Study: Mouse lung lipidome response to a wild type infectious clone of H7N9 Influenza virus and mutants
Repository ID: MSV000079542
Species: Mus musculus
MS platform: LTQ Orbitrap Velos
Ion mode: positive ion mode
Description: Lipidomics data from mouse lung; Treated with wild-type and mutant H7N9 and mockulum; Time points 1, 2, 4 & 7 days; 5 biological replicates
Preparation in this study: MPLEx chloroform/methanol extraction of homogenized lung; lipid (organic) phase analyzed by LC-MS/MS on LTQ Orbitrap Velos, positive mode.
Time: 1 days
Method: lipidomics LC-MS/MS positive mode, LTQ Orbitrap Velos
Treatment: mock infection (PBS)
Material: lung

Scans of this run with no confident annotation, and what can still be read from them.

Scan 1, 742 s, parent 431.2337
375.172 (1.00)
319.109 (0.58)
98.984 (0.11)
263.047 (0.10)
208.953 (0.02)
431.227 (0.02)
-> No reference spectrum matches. Candidate ion formulas, none certain: C25H36O4P+ (score 0.27, explains 95%). Precursor loses C4H8 to 375.172.

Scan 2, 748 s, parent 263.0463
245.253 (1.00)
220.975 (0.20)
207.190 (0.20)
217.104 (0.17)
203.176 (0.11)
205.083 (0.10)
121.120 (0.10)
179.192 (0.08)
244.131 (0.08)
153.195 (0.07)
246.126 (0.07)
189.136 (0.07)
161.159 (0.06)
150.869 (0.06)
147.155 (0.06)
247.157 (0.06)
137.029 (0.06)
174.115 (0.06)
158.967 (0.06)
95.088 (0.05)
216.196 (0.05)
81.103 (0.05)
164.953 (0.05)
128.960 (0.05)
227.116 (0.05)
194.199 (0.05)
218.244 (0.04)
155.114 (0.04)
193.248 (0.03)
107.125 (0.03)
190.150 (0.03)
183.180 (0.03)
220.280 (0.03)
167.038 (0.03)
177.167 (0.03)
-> Ion formula probably C13H12O4P+. This scan alone may not settle the call. Some main peaks are unassigned, so the spectrum may be mixed.

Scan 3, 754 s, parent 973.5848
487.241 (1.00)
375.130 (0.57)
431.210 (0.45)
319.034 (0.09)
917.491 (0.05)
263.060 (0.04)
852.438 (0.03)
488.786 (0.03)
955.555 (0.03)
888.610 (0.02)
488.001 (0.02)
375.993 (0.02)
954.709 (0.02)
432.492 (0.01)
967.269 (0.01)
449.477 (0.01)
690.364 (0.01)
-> [2M+H]+ of C29H43O4P; best candidate, uncertain: CC(C)(C)c1cc2c(c(C(C)(C)C)c1)OP(=O)(O)Oc1c(cc(C(C)(C)C)cc1C(C)(C)C)C2. Another ion of the same compound would help confirm this. (p = 0.50).
Peak assignments: 263.060: C10H17O4P2+; 431.210: C21H37O5P2+

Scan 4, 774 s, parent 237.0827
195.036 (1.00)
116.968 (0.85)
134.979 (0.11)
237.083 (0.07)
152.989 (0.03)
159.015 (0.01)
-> Probably not a sample metabolite as such: calcium adduct ion, CaC8H21O3S+. (p = 0.93)

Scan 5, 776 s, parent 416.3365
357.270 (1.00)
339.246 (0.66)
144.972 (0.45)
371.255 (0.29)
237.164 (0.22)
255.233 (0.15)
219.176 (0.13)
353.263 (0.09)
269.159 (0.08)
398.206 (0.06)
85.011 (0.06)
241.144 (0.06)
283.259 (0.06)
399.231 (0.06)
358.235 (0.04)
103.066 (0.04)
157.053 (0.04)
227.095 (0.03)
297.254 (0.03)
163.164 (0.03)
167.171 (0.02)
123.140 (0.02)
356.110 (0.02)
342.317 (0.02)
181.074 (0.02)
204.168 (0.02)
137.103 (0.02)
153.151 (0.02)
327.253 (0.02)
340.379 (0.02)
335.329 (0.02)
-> Ion formula probably C23H46NO5+. This scan alone may not settle the call.

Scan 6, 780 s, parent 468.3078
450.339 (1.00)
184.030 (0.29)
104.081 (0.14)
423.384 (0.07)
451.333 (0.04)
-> The ion is C22H47NO7P+. This scan alone may not settle the call. Some main peaks are unassigned, so the spectrum may be mixed.

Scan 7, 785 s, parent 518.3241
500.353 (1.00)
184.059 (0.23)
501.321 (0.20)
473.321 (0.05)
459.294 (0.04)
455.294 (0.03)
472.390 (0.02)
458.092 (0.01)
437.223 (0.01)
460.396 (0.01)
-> The ion is C26H49NO7P+. This scan alone may not settle the call. Some main peaks are unassigned, so the spectrum may be mixed.

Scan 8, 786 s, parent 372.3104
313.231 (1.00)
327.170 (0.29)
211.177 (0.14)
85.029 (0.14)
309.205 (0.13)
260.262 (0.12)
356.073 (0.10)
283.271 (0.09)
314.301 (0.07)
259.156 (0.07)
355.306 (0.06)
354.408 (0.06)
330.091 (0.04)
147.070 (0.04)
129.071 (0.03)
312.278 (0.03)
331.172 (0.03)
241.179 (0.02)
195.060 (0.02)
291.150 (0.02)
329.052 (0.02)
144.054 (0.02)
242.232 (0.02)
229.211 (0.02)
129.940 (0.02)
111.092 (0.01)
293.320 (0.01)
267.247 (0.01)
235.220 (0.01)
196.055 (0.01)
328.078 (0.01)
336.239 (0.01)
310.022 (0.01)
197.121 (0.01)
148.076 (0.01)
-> Ion formula probably C21H42NO4+. Some main peaks are unassigned, so the spectrum may be mixed.

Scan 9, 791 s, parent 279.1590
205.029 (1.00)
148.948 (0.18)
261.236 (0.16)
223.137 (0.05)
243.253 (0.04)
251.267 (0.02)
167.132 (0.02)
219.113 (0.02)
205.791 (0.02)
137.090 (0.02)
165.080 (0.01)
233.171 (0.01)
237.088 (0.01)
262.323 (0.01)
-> The ion is C16H23O4+. This scan alone may not settle the call. Some main peaks are unassigned, so the spectrum may be mixed.

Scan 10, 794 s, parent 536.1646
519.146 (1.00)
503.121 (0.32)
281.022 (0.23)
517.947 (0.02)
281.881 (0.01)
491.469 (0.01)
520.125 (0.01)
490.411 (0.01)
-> Likely siloxane background ion. This scan alone may not settle the call. (p = 0.93)

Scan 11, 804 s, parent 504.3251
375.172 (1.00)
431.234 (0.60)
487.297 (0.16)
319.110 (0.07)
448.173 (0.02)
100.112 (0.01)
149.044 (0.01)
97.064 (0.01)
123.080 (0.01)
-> Ion formula probably C29H47NO4P+. (p = 0.59).
Peak assignments: 319.110: C17H20O4P+; 375.172: C21H28O4P+; 431.234: C25H36O4P+; 487.297: C29H44O4P+
Ranked candidates for C29H43O4P [M+NH4]+: CC(C)(C)c1cc2c(c(C(C)(C)C)c1)OP(=O)(O)Oc1c(cc(C(C)(C)C)cc1C(C)(C)C)C2, p=29%; other, p=71%

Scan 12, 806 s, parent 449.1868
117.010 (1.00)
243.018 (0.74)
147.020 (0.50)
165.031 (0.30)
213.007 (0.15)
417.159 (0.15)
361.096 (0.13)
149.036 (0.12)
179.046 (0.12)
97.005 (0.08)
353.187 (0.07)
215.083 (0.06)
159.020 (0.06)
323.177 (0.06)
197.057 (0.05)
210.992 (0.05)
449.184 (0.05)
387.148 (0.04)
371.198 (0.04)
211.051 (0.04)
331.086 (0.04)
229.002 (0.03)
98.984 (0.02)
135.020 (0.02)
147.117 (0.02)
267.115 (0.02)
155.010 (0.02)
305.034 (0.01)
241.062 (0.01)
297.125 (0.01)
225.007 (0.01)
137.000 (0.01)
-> Ion formula probably C20H35O7P2+. (p = 0.58).
Peak assignments: 97.005: CH6O3P+; 147.020: C5H8O3P+; 149.036: C5H10O3P+; 159.020: C6H8O3P+; 165.031: C5H10O4P+; 179.046: C6H12O4P+; 210.992: C5H9O5P2+; 211.051: C10H12O3P+; 213.007: C5H11O5P2+; 215.083: C10H16O3P+; 243.018: C6H13O6P2+; 323.177: C18H28O3P+; 353.187: C19H30O4P+; 361.096: C15H23O6P2+; 387.148: C18H29O5P2+; 417.159: C19H31O6P2+; 449.184: C20H35O7P2+ precursor

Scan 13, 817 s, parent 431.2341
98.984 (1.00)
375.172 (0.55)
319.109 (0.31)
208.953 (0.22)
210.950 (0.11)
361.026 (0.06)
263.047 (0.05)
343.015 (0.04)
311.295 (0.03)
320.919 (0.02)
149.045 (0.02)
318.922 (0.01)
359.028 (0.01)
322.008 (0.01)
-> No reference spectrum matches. Candidate ion formulas, none certain: C25H36O4P+ (score 0.25, explains 56%). Precursor loses C4H8 to 375.172.

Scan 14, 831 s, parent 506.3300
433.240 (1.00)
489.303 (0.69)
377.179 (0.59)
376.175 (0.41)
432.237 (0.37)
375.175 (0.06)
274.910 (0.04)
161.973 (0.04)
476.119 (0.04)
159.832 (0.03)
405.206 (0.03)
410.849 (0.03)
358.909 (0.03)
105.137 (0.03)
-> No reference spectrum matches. No confident formula. Precursor loses NH3 to 489.303.

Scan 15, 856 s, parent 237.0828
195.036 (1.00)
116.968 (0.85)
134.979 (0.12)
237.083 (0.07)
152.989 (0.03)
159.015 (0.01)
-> Probably not a sample metabolite as such: calcium adduct ion, CaC8H21O3S+. (p = 0.93)
